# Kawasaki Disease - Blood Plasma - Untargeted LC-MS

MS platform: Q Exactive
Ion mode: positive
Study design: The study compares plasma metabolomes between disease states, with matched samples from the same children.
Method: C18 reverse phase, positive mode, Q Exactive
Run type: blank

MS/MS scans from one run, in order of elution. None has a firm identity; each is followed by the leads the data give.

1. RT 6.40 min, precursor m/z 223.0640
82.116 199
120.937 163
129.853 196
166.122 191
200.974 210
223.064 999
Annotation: Best ion formula, uncertain: C9H19S3+. This scan alone may not settle the call.

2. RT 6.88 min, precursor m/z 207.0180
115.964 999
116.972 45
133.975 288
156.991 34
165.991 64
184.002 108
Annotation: Reads as inorganic or metal-containing ion.

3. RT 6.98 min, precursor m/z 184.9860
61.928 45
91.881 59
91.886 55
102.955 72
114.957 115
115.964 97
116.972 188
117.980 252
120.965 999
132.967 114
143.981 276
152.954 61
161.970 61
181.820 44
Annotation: Reads as inorganic or metal-containing ion. This scan alone may not settle the call.
